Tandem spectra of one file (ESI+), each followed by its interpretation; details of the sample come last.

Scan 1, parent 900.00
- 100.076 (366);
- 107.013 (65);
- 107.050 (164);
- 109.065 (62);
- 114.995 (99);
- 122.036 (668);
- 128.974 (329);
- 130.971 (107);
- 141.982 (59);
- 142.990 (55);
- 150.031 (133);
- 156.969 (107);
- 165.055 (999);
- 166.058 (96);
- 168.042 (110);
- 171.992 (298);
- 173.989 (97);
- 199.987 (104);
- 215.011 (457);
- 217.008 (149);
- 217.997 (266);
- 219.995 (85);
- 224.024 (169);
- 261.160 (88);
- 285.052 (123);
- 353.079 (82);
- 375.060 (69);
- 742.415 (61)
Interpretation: Low-mass fragments fit 109.065 C7H9O+, 107.050 C7H7O+, 100.076 C5H10NO+. Retention time: 9.7 min.

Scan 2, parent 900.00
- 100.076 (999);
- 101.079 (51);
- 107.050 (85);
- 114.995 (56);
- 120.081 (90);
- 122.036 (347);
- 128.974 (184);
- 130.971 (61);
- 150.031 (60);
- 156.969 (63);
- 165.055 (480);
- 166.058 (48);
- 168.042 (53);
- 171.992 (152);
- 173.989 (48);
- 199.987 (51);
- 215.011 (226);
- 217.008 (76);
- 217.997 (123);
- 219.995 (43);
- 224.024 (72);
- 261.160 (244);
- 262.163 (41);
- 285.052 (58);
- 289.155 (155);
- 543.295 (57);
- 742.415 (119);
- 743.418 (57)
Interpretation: Low-mass fragments fit 120.081 C8H10N+, 107.050 C7H7O+, 100.076 C5H10NO+. Retention time: 9.7 min.

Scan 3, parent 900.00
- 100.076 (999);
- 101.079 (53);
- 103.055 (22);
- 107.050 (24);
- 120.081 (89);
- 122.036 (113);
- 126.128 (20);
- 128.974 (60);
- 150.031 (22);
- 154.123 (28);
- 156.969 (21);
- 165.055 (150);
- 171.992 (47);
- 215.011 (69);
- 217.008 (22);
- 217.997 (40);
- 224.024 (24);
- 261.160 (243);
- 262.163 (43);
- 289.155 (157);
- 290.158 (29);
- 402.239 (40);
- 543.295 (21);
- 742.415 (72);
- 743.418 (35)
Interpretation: Low-mass fragments fit 120.081 C8H10N+, 100.076 C5H10NO+. Retention time: 9.7 min.

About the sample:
Mass spectrometer: Q Exactive HF
Study design: A mixture of known natural products was analysed to compare data-dependent MS/MS acquisition with all-ion fragmentation on the same instrument. The runs differ only in acquisition mode.
Preparation in this study: Mixture of known natural product standards analysed on a Q Exactive HF with DDA MS/MS or all-ion fragmentation.
Run type: standard
Material: mixture of known natural products
Method: all ion fragmentation (AIF), Q Exactive HF
Title: DDA MS/MS and AIF of a mixture of known Natural Products.
